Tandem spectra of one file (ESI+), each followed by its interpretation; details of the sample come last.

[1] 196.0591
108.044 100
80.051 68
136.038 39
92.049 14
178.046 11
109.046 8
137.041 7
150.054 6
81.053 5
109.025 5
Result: Tentatively N-Acetyl Mesalazine, CC(=O)Nc1ccc(O)c(C(=O)O)c1 (C9H9NO4, [M+H]+). Likely class: Benzene and substituted derivatives. Observed at 160 s.
Possible structures for C9H9NO4 [M+H]+ (probability): N-Acetyl Mesalazine, CC(=O)Nc1ccc(O)c(C(=O)O)c1, p=0.60; something else, p=0.40
Fragment ions: 150.054: C8H8NO2+ (loss of CH2O2); 136.038: C7H6NO2+ (loss of C2H4O2); 108.044: C6H6NO+ (loss of C3H4O3); 92.049: C6H6N+ (loss of C3H4O4)

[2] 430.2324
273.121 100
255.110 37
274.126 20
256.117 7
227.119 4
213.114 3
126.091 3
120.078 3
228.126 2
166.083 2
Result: Best ion formula, uncertain: C23H32N3O5+. Observed at 213 s.
Fragment ions: 273.121: C15H17N2O3+ (loss of C8H15NO2); 256.117: C12H18NO5+ (loss of C11H14N2); 255.110: C15H15N2O2+ (loss of C8H17NO3)

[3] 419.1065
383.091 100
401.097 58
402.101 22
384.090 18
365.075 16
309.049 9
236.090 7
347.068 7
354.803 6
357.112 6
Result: Best ion formula, uncertain: C19H19N2O9+. Observed at 89 s.

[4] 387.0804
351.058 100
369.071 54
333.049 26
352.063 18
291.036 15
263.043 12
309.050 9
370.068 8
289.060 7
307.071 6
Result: C18H15N2O8+; most likely C18H14N2O8 as [M+H]+. No structure assigned. Observed at 170 s.
Fragment ions: 369.071: C18H13N2O7+ (loss of H2O); 351.058: C18H11N2O6+ (loss of 2 H2O); 309.050: C16H9N2O5+ (loss of C2H6O3); 307.071: C17H11N2O4+ (loss of CH4O4); 289.060: C17H9N2O3+ (loss of CH6O5)

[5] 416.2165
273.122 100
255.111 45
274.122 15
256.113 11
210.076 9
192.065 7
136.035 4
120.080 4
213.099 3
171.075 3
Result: Best ion formula, uncertain: C22H30N3O5+. Observed at 205 s.
Fragment ions: 273.122: C15H17N2O3+ (loss of C7H13NO2); 255.111: C15H15N2O2+ (loss of C7H15NO3); 210.076: C10H12NO4+; 192.065: C10H10NO3+

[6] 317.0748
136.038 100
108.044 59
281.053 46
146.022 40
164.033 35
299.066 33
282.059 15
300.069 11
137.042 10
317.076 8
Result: Precursor loses H2O to 299.066, 2 H2O to 281.053. Observed at 192 s.

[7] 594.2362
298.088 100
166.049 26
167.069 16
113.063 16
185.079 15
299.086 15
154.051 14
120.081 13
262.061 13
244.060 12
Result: C25H40NO15+; most likely C25H39NO15 as [M+H]+. No structure assigned. This scan alone may not settle the call. Observed at 171 s.
Fragment ions: 244.060: C13H10NO4+; 185.079: C9H13O4+; 167.069: C9H11O3+; 166.049: C8H8NO3+; 120.081: C8H10N+

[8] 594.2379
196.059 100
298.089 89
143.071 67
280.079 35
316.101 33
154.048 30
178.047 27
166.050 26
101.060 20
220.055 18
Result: C25H40NO15+; most likely C25H39NO15 as [M+H]+. No structure assigned. Likely class: Benzene and substituted derivatives. Observed at 180 s.
Fragment ions: 316.101: C13H18NO8+; 298.089: C13H16NO7+; 280.079: C13H14NO6+; 196.059: C9H10NO4+; 178.047: C9H8NO3+; 166.050: C8H8NO3+; 154.048: C7H8NO3+; 101.060: C5H9O2+

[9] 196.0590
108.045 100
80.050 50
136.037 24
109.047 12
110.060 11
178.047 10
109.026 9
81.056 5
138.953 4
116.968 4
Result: Tentatively N-Acetyl Mesalazine, CC(=O)Nc1ccc(O)c(C(=O)O)c1 (C9H9NO4, [M+H]+). Likely class: Benzene and substituted derivatives. Observed at 141 s.
Possible structures for C9H9NO4 [M+H]+ (probability): N-Acetyl Mesalazine, CC(=O)Nc1ccc(O)c(C(=O)O)c1, p=0.59; something else, p=0.41
Fragment ions: 178.047: C9H8NO3+ (loss of H2O); 136.037: C7H6NO2+ (loss of C2H4O2); 110.060: C6H8NO+ (loss of C3H2O3); 109.026: C6H5O2+ (loss of C3H5NO2); 108.045: C6H6NO+ (loss of C3H4O3); 80.050: C5H6N+ (loss of C4H4O4)

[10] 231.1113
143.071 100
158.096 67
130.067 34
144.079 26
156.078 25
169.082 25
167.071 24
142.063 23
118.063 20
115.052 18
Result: Tentatively Tetrahydroharman-3-carboxylic acid, CC1NC(C(=O)O)Cc2c1[nH]c1ccccc21 (C13H14N2O2, [M+H]+). Likely class: Harmala alkaloids. Observed at 175 s.
Possible structures for C13H14N2O2 [M+H]+ (probability): Tetrahydroharman-3-carboxylic acid, CC1NC(C(=O)O)Cc2c1[nH]c1ccccc21, p=0.69; CC1c2c([nH]c3ccccc23)CNC1C(=O)O, p=0.04; something else, p=0.27
Fragment ions: 158.096: C11H12N+ (loss of C2H3NO2); 144.079: C10H10N+ (loss of C3H5NO2); 142.063: C10H8N+ (loss of C3H7NO2); 118.063: C8H8N+ (loss of C5H7NO2)

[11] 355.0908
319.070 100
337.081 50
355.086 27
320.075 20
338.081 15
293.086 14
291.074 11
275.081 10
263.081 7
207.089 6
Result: C18H15N2O6+; most likely C18H14N2O6 as [M+H]+. No structure assigned. Observed at 212 s.
Possible structures for C18H14N2O6 [M+H]+ (probability): pyrazolofluostatin B, CC1(O)c2[nH]nc3c(O)c4c(c(c23)C(O)C1O)C(=O)c1cccc(O)c1-4, p=0.17; something else, p=0.83
Fragment ions: 337.081: C18H13N2O5+ (loss of H2O); 319.070: C18H11N2O4+ (loss of 2 H2O); 291.074: C17H11N2O3+ (loss of CH2O2 + H2O); 275.081: C17H11N2O2+ (loss of CH4O4); 263.081: C16H11N2O2+ (loss of C2H4O4)

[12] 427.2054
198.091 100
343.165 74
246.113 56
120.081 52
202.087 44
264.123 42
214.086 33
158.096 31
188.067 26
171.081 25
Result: Small ions: 158.096 C11H12N+, 120.081 C8H10N+. Possible markers: 120.081 (phenylalanine immonium). Ranked ion formulas (unconfirmed): C20H31N2O8+ (score 0.14, explains 92%). Observed at 174 s.

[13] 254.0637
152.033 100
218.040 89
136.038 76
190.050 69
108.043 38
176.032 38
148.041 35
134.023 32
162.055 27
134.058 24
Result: Tentatively 5-(3-carboxypropanoylamino)-2-hydroxybenzoic acid, O=C(O)CCC(=O)Nc1ccc(O)c(C(=O)O)c1 (C11H11NO6, [M+H]+). Likely class: Benzene and substituted derivatives. Observed at 187 s.
Possible structures for C11H11NO6 [M+H]+ (probability): 5-(3-carboxypropanoylamino)-2-hydroxybenzoic acid, O=C(O)CCC(=O)Nc1ccc(O)c(C(=O)O)c1, p=0.64; something else, p=0.36
Fragment ions: 190.050: C10H8NO3+ (loss of CH2O2 + H2O); 176.032: C9H6NO3+ (loss of C2H6O3); 162.055: C9H8NO2+ (loss of C2H4O4); 152.033: C7H6NO3+ (loss of C4H6O3); 136.038: C7H6NO2+ (loss of C4H6O4); 134.058: C8H8NO+ (loss of C3H4O5); 134.023: C7H4NO2+ (loss of C4H8O4); 108.043: C6H6NO+ (loss of C5H6O5)

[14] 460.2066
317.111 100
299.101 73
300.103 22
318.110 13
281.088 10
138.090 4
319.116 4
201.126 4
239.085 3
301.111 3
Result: Best ion formula, uncertain: C23H30N3O7+. Observed at 212 s.
Fragment ions: 317.111: C16H17N2O5+ (loss of C7H13NO2); 299.101: C16H15N2O4+ (loss of C7H15NO3); 138.090: C8H12NO+

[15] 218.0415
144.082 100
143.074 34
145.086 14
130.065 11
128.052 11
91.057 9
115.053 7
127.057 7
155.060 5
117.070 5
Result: Ion formula C9H9NNaO4+; adduct and structure open. This ion alone may not settle the call. Much of the strong signal is not assigned to this ion. Observed at 180 s.

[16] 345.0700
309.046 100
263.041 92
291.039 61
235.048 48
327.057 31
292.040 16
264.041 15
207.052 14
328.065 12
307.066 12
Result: C16H13N2O7+; most likely C16H12N2O7 as [M+H]+. No structure assigned. Observed at 162 s.
Fragment ions: 327.057: C16H11N2O6+ (loss of H2O)

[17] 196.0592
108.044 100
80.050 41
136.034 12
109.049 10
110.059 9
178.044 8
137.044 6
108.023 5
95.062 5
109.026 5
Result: Likely N-Acetyl Mesalazine, CC(=O)Nc1ccc(O)c(C(=O)O)c1 (C9H9NO4, [M+H]+). Likely class: Benzene and substituted derivatives. This scan alone may not settle the call. Observed at 110 s.
Possible structures for C9H9NO4 [M+H]+ (probability): N-Acetyl Mesalazine, CC(=O)Nc1ccc(O)c(C(=O)O)c1, p=0.80; something else, p=0.20
Fragment ions: 110.059: C6H8NO+ (loss of C3H2O3); 108.044: C6H6NO+ (loss of C3H4O3); 80.050: C5H6N+ (loss of C4H4O4)

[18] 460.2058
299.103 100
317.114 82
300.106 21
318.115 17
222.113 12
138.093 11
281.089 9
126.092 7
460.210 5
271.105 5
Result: Best ion formula, uncertain: C23H30N3O7+. Observed at 211 s.
Fragment ions: 460.210: C23H30N3O7+ precursor; 281.089: C16H13N2O3+ (loss of C7H17NO4); 271.105: C15H15N2O3+ (loss of C8H15NO4); 126.092: C7H12NO+

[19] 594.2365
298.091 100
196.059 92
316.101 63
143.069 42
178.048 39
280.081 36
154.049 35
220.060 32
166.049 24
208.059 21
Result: C25H40NO15+; most likely C25H39NO15 as [M+H]+. No structure assigned. Likely class: Benzene and substituted derivatives. Observed at 182 s.
Fragment ions: 316.101: C13H18NO8+; 298.091: C13H16NO7+; 280.081: C13H14NO6+; 220.060: C11H10NO4+; 208.059: C10H10NO4+; 196.059: C9H10NO4+; 178.048: C9H8NO3+; 166.049: C8H8NO3+; 154.049: C7H8NO3+; 143.069: C7H11O3+

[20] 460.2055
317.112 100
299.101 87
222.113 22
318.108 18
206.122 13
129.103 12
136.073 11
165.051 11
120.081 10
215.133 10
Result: Best ion formula, uncertain: C23H30N3O7+. This scan alone may not settle the call. Observed at 205 s.
Fragment ions: 317.112: C16H17N2O5+ (loss of C7H13NO2); 299.101: C16H15N2O4+ (loss of C7H15NO3); 165.051: C4H9N2O5+; 129.103: C6H13N2O+; 120.081: C8H10N+

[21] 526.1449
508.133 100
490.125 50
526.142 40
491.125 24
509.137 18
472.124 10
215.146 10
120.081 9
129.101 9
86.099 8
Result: Precursor loses H2O to 508.133, 2 H2O to 490.125. Small ions: 120.081 C8H10N+. Observed at 208 s.

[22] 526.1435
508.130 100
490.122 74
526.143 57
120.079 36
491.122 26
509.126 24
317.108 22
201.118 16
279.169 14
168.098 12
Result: Precursor loses H2O to 508.130, 2 H2O to 490.122. Ranked ion formulas (unconfirmed): C23H23F3N3O8+ (score 0.21, explains 82%); C26H28N3O5S2+ (score 0.09, explains 80%). Observed at 206 s.

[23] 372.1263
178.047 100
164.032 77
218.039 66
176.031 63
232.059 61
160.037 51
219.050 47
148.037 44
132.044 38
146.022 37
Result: Ranked ion formulas (unconfirmed): C16H22NO9+ (score 0.63, explains 94%). If C16H22NO9+: assigned ions: 219.050 C8H11O7+, 164.032 C8H6NO3+, 160.037 C9H6NO2+. Observed at 184 s.

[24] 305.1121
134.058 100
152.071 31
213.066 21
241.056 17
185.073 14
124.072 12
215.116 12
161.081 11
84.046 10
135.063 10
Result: C15H17N2O5+; most likely C15H16N2O5 as [M+H]+. No structure assigned. Likely class: Pyridines and derivatives. This scan alone may not settle the call. Observed at 162 s.
Fragment ions: 215.116: C13H15N2O+ (loss of C2H2O4); 213.066: C12H9N2O2+ (loss of C3H8O3); 161.081: C7H13O4+ (loss of C8H4N2O); 134.058: C8H8NO+ (loss of C7H9NO4)

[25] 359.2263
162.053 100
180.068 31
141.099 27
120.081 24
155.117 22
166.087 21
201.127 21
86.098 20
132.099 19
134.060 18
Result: Small ions: 120.081 C8H10N+. Possible markers: 120.081 (phenylalanine immonium). Observed at 206 s.

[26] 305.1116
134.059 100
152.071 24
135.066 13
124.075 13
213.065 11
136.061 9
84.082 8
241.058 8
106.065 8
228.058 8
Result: C15H17N2O5+; most likely C15H16N2O5 as [M+H]+. No structure assigned. Likely class: Pyridines and derivatives. This scan alone may not settle the call. Observed at 163 s.
Fragment ions: 241.058: C13H9N2O3+ (loss of C2H8O2); 213.065: C12H9N2O2+ (loss of C3H8O3); 152.071: C8H10NO2+ (loss of C7H7NO3); 134.059: C8H8NO+ (loss of C7H9NO4); 124.075: C7H10NO+ (loss of C8H7NO4); 106.065: C7H8N+ (loss of C8H9NO5)

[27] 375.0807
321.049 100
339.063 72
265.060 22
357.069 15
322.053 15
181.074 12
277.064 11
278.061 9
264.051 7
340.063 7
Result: Precursor loses H2O to 357.069, 3 H2O to 321.049. Ranked ion formulas (unconfirmed): C17H15N2O8+ (score 0.89, explains 82%). Top candidate: [M+H]+ of C17H14N2O8. If C17H15N2O8+: fragments: 357.069 C17H13N2O7+, 339.063 C17H11N2O6+, 321.049 C17H9N2O5+, 265.060 C15H9N2O3+, 181.074 C12H9N2+. Observed at 78 s.

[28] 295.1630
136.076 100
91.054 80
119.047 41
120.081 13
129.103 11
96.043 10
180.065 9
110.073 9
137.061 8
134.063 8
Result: Tentatively H-Tyr-Leu-OH, CC(C)CC(NC(=O)C(N)Cc1ccc(O)cc1)C(=O)O or a related isomer (C15H22N2O4, [M+H]+). Likely class: Carboxylic acids and derivatives. Observed at 183 s.
Possible structures for C15H22N2O4 [M+H]+ (probability): H-Tyr-Leu-OH, CC(C)CC(NC(=O)C(N)Cc1ccc(O)cc1)C(=O)O, p=0.07; H-Tyr-Ile-OH, CCC(C)C(NC(=O)C(N)Cc1ccc(O)cc1)C(=O)O, p=0.07; something else, p=0.86
Fragment ions: 180.065: C9H10NO3+ (loss of C6H13NO); 136.076: C8H10NO+ (loss of C7H13NO3); 129.103: C6H13N2O+ (loss of C9H10O3); 120.081: C8H10N+ (loss of C7H13NO4); 119.047: C8H7O+ (loss of C7H16N2O3); 96.043: C5H6NO+ (loss of C10H17NO3); 91.054: C7H7+

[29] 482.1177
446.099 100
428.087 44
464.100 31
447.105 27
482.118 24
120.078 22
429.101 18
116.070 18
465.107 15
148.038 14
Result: Precursor loses 2 H2O to 446.099, 3 H2O to 428.087. Small ions: 116.070 C5H10NO2+. Observed at 211 s.

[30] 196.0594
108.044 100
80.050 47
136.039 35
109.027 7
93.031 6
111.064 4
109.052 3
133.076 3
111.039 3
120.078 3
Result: [M+H]+ of C9H9NO4; probably N-Acetyl Mesalazine, CC(=O)Nc1ccc(O)c(C(=O)O)c1 or a near isomer. Likely class: Benzene and substituted derivatives. Observed at 139 s.
Possible structures for C9H9NO4 [M+H]+ (probability): N-Acetyl Mesalazine, CC(=O)Nc1ccc(O)c(C(=O)O)c1, p=0.44; something else, p=0.56
Fragment ions: 136.039: C7H6NO2+ (loss of C2H4O2); 109.027: C6H5O2+ (loss of C3H5NO2); 108.044: C6H6NO+ (loss of C3H4O3); 80.050: C5H6N+ (loss of C4H4O4)

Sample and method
Mass spectrometer: maXis
Study design: Fecal sample LC-MS/MS data from patients with varying inflammatory bowel disease severity.
This injection: run type: blank
Data set: IBD Severity
